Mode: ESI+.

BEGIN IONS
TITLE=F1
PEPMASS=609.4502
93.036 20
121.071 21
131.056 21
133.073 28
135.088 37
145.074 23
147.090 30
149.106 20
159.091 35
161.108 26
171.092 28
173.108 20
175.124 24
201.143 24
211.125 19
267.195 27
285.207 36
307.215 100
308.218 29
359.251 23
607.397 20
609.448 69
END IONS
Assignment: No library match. No formula scored well. Fragments with one fitting formula: 161.108 C10H13N2+. Retention 8.0 min.

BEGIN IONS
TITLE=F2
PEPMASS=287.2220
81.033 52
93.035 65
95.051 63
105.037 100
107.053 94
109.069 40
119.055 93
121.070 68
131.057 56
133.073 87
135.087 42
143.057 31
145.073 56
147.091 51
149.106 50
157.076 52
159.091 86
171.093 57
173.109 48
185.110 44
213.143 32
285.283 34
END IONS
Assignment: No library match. No formula scored well. Fragments with one fitting formula: 157.076 C10H9N2+, 81.033 C5H5O+. Retention 8.0 min.

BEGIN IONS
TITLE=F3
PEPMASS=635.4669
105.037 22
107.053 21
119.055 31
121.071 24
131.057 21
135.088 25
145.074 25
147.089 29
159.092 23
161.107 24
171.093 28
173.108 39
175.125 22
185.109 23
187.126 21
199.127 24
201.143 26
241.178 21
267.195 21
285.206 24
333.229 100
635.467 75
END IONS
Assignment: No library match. No formula scored well. Fragments with one fitting formula: 161.107 C10H13N2+. Retention 8.2 min.

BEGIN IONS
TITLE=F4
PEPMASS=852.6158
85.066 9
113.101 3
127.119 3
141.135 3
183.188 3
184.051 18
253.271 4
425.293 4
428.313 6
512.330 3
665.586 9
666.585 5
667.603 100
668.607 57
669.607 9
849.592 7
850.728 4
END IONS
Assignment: Tentative composition C48H87NO9P+. Estimated probability 0.52. Retention 8.3 min.
Peaks: 667.603 C45H79O3+ | 428.313 C20H47NO6P+

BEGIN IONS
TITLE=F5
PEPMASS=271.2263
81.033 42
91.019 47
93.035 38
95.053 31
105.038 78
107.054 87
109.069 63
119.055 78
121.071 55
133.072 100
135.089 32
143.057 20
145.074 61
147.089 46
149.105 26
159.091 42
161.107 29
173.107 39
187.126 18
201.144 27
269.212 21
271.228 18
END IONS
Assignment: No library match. No formula scored well. Retention 8.4 min.

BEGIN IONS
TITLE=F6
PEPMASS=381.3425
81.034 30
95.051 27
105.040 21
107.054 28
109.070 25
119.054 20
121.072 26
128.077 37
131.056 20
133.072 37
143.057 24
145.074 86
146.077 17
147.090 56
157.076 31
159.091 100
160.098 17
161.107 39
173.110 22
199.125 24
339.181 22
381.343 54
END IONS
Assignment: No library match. No formula scored well. Fragments with one fitting formula: 161.107 C10H13N2+, 157.076 C10H9N2+, 81.034 C5H5O+. Retention 8.4 min.

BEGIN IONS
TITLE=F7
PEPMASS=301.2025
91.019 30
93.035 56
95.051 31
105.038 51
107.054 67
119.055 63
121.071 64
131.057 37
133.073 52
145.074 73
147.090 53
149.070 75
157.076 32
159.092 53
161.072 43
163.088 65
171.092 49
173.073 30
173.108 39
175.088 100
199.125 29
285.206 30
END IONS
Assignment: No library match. No formula scored well. Fragments with one fitting formula: 157.076 C10H9N2+. Retention 8.4 min.

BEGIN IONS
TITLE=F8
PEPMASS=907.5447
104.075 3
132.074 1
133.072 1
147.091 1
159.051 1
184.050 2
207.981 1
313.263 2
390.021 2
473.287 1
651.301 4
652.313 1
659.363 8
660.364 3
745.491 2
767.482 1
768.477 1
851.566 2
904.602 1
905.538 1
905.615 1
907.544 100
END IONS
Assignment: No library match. No formula scored well. Precursor loses C6H10O5 to 745.491. Retention 8.5 min.

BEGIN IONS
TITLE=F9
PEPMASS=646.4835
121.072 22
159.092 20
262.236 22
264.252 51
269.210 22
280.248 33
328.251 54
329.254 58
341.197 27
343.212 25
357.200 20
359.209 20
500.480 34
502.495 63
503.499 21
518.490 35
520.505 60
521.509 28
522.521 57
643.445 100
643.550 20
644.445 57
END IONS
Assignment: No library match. No formula scored well. Retention 8.6 min.

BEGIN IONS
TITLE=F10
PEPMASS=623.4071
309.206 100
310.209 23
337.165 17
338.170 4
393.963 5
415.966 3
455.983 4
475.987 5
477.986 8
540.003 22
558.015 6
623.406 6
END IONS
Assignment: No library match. Ranked ion formulas (unconfirmed): C37H55N2O6+ (39% of fragment height). Retention 8.6 min.

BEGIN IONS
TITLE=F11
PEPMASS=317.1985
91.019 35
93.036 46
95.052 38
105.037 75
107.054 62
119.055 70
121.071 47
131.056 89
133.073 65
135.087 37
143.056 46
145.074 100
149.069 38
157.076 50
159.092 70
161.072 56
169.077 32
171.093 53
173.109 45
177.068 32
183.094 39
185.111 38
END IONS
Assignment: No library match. No formula scored well. Fragments with one fitting formula: 157.076 C10H9N2+. Retention 8.7 min.

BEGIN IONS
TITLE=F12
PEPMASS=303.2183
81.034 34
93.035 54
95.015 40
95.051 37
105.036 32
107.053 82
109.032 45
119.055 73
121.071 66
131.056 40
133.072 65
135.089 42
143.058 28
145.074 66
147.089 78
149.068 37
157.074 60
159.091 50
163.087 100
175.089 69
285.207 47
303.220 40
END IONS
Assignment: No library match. No formula scored well. Precursor loses H2O to 285.207. Fragments with one fitting formula: 81.034 C5H5O+. Retention 8.7 min.

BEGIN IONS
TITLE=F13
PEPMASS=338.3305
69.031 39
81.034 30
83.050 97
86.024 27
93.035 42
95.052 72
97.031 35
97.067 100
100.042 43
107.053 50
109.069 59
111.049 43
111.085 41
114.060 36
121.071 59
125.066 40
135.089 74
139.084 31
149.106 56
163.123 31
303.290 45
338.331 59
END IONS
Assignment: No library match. No formula scored well. Fragments with one fitting formula: 86.024 C3H4NO2+, 83.050 C5H7O+, 81.034 C5H5O+. Retention 8.7 min.

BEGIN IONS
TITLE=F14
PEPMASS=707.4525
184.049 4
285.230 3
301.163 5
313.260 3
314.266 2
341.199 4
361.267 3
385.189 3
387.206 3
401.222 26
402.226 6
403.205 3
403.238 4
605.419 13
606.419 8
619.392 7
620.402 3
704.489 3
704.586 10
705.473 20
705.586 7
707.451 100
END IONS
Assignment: Tentative composition C41H64NaO8+. A better scan would help confirm this. Retention 9.1 min.

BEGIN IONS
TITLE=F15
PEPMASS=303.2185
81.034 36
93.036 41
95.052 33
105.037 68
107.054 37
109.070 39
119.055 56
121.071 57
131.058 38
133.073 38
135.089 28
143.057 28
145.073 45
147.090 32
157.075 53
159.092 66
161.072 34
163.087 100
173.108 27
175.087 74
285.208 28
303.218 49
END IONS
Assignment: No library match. No formula scored well. Precursor loses H2O to 285.208. Fragments with one fitting formula: 81.034 C5H5O+. Retention 9.1 min.

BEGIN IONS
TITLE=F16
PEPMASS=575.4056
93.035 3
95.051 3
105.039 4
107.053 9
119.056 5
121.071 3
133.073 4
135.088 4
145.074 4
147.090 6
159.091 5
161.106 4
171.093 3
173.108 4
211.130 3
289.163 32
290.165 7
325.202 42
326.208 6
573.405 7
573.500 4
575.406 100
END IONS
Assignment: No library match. No formula scored well. Retention 9.2 min.

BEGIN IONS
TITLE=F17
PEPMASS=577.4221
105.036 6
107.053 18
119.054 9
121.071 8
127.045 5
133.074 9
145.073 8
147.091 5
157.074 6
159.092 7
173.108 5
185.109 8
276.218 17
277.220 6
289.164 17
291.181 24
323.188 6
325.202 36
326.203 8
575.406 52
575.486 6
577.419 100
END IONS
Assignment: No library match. No formula scored well. Retention 9.2 min.

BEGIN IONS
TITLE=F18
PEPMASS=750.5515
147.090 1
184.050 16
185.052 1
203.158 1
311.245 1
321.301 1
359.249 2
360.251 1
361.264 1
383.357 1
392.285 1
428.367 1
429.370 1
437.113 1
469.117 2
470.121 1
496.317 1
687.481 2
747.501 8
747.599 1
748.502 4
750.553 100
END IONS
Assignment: Probably HexCer 35:2;O3, C41H77NO9, as [M+Na]+. Another ion of the same compound would help confirm this. Estimated probability 0.73. Retention 9.2 min.
Peaks: 750.553 C41H77NNaO9+ (precursor) | 429.370 C27H50NaO2+

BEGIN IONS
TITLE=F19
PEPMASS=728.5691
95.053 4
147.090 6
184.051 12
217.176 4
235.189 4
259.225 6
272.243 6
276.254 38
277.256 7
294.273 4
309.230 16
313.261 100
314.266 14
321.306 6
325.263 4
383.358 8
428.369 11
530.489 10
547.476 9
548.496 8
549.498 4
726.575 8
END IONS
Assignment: Tentatively the lipid HexCer 35:2;O3 (C41H77NO9, [M+H]+). Estimated probability 0.53. Retention 9.3 min.
Peaks: 309.230 C18H31NO3+• | 276.254 C15H34NO3+

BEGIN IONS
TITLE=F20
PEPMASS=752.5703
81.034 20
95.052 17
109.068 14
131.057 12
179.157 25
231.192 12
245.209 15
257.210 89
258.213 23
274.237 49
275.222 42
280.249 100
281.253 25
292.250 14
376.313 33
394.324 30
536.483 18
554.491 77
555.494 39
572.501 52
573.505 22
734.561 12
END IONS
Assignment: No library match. No formula scored well. Fragments with one fitting formula: 81.034 C5H5O+. Retention 9.3 min.

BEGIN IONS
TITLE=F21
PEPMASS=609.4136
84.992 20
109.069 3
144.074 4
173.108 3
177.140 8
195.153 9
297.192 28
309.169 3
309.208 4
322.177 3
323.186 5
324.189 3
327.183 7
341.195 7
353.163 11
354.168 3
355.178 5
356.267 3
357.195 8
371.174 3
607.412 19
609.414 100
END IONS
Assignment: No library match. No formula scored well. Retention 9.3 min.

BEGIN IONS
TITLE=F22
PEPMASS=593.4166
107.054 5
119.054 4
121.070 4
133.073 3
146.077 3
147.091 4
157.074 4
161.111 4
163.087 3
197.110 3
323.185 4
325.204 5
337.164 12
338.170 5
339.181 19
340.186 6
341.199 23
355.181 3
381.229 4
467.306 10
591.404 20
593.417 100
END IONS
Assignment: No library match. No formula scored well. Retention 9.5 min.

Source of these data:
Species: Sarcophyton glaucum
Acquired on: maXis
Material: soft coral tissue, dried
Extract: dichloromethane-methanol (1:1)
Method: C18 reverse phase, ESI positive, maXis
Genotype: clade D
Latitude and longitude as deposited: 7.08 N, 134.26 E
Study: Sarcophyton coral samples from Palau
Repository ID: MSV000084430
